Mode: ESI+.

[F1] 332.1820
105.0337 19 C7H5O+
107.0389 3
149.0585 100 C9H9O2+
150.0623 14
176.9884 3
177.9886 5
189.1255 4
251.1628 4
251.2448 4
257.2521 3
286.8835 4
What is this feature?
Tentative composition C19H26NO4+. This scan alone may not settle the call. Estimated probability 0.64. Elutes at 8.6 min.

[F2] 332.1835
104.9857 2
105.0322 20 C7H5O+
106.0371 4
149.0589 100 C9H9O2+
150.0616 12
151.0659 2
209.1226 2
Annotation?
Tentative composition C19H26NO4+. This scan alone may not settle the call. Estimated probability 0.69. Elutes at 9.7 min.

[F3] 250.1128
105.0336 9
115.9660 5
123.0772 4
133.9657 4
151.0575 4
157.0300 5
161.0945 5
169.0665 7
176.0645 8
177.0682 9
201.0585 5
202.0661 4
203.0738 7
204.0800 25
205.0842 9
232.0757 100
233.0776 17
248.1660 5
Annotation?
Probably not a sample metabolite as such: calcium adduct ion, CaC12H20NO2+. Estimated probability 0.71. Elutes at 7.3 min.

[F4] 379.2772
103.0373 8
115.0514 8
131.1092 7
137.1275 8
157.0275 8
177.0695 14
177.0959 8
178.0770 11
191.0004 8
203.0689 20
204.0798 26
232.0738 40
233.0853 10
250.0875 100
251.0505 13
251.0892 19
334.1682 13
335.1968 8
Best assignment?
Ion formula C21H40NaO4+; adduct and structure open. Another ion of the same compound would help confirm this. Much of the strong signal is not assigned to this ion. Elutes at 7.3 min.

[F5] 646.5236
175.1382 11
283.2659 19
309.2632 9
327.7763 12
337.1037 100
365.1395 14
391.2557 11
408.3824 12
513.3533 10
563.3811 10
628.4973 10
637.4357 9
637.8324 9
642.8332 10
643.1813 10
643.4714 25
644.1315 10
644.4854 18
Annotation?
Tentative composition C36H72NO8+. Another ion of the same compound would help confirm this. Elutes at 9.2 min.

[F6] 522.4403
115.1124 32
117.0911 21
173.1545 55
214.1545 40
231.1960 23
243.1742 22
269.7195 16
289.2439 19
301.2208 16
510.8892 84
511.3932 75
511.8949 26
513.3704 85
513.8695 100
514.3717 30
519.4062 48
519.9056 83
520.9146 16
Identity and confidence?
Tentative composition C28H60NO7+. This scan alone may not settle the call. Much of the strong signal is not assigned to this ion. Elutes at 8.3 min.

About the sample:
Species: Homo sapiens
Acquired on: maXis
Material: skin swab
Data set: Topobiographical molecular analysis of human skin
